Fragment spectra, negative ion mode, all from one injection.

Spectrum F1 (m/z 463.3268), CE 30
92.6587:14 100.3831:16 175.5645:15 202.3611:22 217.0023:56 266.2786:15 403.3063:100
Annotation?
Tentative composition C24H47O8-. Much of the strong signal is not assigned to this ion. Elutes at 12.4 min.

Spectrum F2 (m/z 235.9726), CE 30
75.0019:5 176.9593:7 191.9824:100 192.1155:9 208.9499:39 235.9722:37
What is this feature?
Reads as inorganic or metal-containing ion. Confidence 0.80. Elutes at 12.7 min.

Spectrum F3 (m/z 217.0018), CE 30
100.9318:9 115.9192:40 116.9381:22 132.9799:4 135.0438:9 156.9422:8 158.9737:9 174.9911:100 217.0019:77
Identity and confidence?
Reads as inorganic or metal-containing ion. Confidence 0.80. Elutes at 12.6 min.

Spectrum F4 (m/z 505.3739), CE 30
136.8153:7 200.9715:28 421.8740:9 445.3512:100[C25H49O6- (C2H4O2 lost)]
What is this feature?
Tentative composition C27H53O8-. Confidence 0.90. Elutes at 12.3 min.

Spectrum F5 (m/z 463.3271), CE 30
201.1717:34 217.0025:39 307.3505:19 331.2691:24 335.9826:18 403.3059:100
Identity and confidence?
Tentative composition C24H47O8-. This scan alone may not settle the call. Elutes at 12.6 min.

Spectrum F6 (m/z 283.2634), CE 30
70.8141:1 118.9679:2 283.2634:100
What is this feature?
Ion formula C18H35O2-; adduct and structure open. This scan alone may not settle the call. Elutes at 12.2 min.

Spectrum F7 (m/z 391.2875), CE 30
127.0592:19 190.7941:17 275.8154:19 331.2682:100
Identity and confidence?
Tentative composition C21H43O4S-. This scan alone may not settle the call. Elutes at 12.6 min.

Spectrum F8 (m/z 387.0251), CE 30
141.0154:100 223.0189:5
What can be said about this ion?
Probably not a sample metabolite as such: salt cluster ion, C10H15O10Na4-. Confidence 0.84. Elutes at 12.7 min.

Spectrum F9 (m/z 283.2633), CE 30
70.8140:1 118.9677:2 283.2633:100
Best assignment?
Ion formula C18H35O2-; adduct and structure open. This scan alone may not settle the call. Elutes at 12.4 min.

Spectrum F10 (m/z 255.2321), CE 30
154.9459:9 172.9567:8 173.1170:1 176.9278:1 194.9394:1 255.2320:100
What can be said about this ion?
Tentative composition C16H31O2-. Elutes at 11.8 min.

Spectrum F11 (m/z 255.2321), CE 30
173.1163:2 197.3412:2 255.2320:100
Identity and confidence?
Ion formula C16H31O2-; adduct and structure open. This scan alone may not settle the call. Elutes at 12.6 min.

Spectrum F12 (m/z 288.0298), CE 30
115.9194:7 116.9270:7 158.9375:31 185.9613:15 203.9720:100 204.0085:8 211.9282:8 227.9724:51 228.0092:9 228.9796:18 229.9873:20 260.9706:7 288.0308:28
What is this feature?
Reads as inorganic or metal-containing ion. Confidence 0.80. Elutes at 12.7 min.

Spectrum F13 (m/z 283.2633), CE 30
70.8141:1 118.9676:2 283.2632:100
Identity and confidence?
Ion formula C18H35O2-; adduct and structure open. This scan alone may not settle the call. Elutes at 12.4 min.

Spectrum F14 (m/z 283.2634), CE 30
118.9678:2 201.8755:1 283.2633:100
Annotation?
Ion formula C18H35O2-; adduct and structure open. This scan alone may not settle the call. Elutes at 12.4 min.

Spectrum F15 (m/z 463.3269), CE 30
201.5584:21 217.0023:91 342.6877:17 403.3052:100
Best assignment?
Tentative composition C24H47O8-. Much of the strong signal is not assigned to this ion. Elutes at 12.1 min.

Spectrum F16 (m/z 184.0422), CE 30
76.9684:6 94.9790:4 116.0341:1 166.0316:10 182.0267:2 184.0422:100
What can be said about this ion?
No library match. Formula: undetermined. Mass differences fit H2O to 166.0316. Elutes at 12.7 min.

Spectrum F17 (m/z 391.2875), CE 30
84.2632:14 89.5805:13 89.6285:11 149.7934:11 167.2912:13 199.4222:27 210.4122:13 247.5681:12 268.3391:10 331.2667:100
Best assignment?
Tentative composition C21H43O4S-. This scan alone may not settle the call. Much of the strong signal is not assigned to this ion. Elutes at 12.7 min.

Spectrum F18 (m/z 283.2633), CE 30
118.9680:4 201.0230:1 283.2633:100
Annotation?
Tentative composition C18H35O2-. Elutes at 11.9 min.

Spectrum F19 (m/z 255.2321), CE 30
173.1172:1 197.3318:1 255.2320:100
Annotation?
Tentative composition C16H31O2-. This scan alone may not settle the call. Elutes at 12.5 min.

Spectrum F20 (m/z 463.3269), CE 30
73.0761:18 199.4139:24 199.4314:29 403.3058:100[C22H43O6- (C2H4O2 lost)] 438.2567:16
Best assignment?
Tentative composition C24H47O8-. Confidence 0.64. Elutes at 12.4 min.
Possible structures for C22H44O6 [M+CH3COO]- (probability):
2-hexadecoxy-6-(hydroxymethyl)oxane-3,4,5-triol, CCCCCCCCCCCCCCCCOC1OC(CO)C(O)C(O)C1O, p=22%
none of these, p=78%

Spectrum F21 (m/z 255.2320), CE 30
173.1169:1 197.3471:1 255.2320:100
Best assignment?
Tentative composition C16H31O2-. This scan alone may not settle the call. Elutes at 12.5 min.

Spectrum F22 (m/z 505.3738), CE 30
113.0197:9 272.1055:8 275.3015:7 305.8105:8 331.2652:15 445.3530:100[C25H49O6- (C2H4O2 lost)]
What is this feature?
Tentative composition C27H53O8-. Confidence 0.85. Elutes at 12.7 min.

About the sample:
Organism: Homo sapiens
MS platform: Thermo Q Exactive Plus Orbitrap
Material: jejunum lumen supernatant
Method: CSH, negative mode
Time: time point 5
Run details: factor: Time point 5
Data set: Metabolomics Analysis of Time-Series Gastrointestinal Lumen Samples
